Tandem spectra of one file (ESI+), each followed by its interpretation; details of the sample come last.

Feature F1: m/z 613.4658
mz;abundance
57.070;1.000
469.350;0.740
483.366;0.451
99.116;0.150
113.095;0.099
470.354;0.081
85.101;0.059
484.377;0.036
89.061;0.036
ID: Tentative composition C35H65O8+. Confidence 0.61. Eluted at 17.6 min.

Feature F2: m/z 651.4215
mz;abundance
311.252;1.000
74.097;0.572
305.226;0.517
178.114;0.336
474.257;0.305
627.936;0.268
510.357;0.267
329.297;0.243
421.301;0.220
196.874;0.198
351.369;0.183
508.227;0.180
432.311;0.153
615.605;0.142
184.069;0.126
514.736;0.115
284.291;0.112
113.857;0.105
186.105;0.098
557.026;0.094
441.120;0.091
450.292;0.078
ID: Tentative composition C35H64KO8+. Another ion of the same compound would help confirm this. Much of the strong signal is not assigned to this ion. Eluted at 17.6 min.

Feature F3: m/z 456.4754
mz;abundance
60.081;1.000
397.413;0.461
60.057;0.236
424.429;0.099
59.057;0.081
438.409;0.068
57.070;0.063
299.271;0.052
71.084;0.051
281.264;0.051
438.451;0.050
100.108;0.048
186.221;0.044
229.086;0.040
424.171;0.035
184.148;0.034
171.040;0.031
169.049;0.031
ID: No formula scored well. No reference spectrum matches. Eluted at 17.7 min.

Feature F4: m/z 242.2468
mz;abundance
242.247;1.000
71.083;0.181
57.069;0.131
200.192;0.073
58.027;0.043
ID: Ion formula C15H32NO+; adduct and structure open. Eluted at 17.7 min.

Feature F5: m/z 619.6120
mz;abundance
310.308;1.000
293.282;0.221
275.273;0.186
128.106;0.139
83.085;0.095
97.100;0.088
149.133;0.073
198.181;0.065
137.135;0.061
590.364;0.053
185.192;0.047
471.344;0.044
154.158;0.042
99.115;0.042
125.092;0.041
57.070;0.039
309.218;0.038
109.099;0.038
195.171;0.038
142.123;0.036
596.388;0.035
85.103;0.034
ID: Tentative composition C40H79N2O2+. Confidence 0.80. Eluted at 17.9 min.

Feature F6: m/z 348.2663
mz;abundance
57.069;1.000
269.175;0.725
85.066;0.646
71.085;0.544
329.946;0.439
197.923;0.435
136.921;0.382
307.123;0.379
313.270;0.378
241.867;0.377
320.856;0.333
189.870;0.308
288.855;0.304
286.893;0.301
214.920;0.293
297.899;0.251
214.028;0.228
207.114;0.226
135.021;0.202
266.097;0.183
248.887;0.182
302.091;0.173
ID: No formula scored well. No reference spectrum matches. Eluted at 18.0 min.

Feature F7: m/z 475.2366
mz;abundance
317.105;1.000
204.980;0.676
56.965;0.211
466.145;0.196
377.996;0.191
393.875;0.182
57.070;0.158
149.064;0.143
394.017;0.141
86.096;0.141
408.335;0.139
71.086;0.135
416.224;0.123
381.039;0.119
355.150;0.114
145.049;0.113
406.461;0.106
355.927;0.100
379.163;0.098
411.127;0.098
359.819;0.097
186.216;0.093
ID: No formula scored well. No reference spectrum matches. Eluted at 18.1 min.

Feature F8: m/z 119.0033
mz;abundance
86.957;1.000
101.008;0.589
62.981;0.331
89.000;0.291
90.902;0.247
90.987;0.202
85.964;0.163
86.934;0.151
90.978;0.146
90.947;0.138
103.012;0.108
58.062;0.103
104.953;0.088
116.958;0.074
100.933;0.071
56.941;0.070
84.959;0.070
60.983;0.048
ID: Likely inorganic or metal-containing ion. Confidence 0.80. Eluted at 18.4 min.

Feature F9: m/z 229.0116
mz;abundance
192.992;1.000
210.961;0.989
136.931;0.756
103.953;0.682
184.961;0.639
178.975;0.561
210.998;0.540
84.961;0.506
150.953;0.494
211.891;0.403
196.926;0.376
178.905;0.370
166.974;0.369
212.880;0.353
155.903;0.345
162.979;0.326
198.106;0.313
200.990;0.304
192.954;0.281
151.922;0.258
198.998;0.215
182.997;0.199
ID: No formula scored well. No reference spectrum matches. Eluted at 18.8 min.

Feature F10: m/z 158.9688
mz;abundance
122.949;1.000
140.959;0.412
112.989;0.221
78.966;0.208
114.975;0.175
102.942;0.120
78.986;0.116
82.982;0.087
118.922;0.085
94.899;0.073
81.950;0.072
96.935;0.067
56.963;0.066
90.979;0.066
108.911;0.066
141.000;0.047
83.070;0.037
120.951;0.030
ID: Losses from the precursor: H2O to 140.959, 2 H2O to 122.949. No formula scored well. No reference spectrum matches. Eluted at 21.2 min.

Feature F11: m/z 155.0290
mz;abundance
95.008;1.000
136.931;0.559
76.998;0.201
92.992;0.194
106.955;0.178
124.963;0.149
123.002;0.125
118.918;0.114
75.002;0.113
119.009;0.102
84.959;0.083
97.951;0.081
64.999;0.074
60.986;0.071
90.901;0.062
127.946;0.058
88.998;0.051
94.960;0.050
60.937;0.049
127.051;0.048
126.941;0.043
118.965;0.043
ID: Losses from the precursor: CH4O to 123.002, 2 H2O to 119.009, C2H4O2 to 95.008. No formula scored well. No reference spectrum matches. Eluted at 21.3 min.

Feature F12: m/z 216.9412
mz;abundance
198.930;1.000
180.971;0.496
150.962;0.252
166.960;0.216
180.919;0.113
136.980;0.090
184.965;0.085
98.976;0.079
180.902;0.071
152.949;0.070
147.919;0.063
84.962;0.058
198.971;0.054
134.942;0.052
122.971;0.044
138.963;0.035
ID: Likely inorganic or metal-containing ion. Confidence 0.80. Eluted at 21.4 min.

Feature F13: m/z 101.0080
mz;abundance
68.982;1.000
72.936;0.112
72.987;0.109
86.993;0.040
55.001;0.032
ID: Likely inorganic or metal-containing ion. Confidence 0.80. Eluted at 21.4 min.

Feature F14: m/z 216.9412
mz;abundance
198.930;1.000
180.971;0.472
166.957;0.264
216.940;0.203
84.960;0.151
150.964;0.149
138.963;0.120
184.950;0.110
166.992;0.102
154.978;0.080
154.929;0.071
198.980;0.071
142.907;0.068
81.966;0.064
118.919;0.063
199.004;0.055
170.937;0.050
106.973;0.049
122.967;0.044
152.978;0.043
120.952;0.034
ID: Likely inorganic or metal-containing ion. Confidence 0.80. Eluted at 21.9 min.

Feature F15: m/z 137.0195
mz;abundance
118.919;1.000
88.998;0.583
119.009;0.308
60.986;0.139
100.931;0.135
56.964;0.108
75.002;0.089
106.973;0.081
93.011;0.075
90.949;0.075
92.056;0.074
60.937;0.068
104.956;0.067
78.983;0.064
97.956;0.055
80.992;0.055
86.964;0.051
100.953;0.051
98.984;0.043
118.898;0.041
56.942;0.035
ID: Likely inorganic or metal-containing ion. Confidence 0.80. Eluted at 22.2 min.

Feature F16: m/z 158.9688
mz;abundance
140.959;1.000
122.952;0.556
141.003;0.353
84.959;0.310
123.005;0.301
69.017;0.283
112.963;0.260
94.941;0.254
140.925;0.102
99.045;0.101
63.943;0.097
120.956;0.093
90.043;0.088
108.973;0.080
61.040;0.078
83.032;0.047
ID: Losses from the precursor: H2O to 140.959, CH2O2 to 112.963. No formula scored well. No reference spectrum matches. Eluted at 22.2 min.

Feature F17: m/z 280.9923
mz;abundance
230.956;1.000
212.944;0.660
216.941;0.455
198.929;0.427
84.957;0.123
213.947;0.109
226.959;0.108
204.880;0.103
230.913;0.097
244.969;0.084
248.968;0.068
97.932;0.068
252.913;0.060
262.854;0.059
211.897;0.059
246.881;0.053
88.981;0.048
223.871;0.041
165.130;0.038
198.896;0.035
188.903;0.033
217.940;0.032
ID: Likely inorganic or metal-containing ion. Confidence 0.80. Eluted at 22.6 min.

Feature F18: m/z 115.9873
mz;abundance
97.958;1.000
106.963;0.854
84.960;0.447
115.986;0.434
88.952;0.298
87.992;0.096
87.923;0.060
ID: Likely inorganic or metal-containing ion. Confidence 0.80. Eluted at 23.3 min.

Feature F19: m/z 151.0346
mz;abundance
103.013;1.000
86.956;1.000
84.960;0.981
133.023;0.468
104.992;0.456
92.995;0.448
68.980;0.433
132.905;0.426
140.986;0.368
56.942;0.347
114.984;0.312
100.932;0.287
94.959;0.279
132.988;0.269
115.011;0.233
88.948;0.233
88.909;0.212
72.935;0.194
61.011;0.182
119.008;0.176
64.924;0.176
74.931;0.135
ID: Losses from the precursor: H2O to 133.023, CH4O to 119.008, C2H6O to 104.992. No formula scored well. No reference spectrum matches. Eluted at 24.3 min.

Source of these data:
Organism or sample type: Mus musculus
MS platform: 6545 Q-TOF LC/MS
Run details: extract: chloroform-methanol-water (1:3:1); material: bronchoalveolar lavage fluid; latitude and longitude as deposited: 40.00 N, 83.02 W; treatment: sham (no EV treatment); health: ARDS model
Data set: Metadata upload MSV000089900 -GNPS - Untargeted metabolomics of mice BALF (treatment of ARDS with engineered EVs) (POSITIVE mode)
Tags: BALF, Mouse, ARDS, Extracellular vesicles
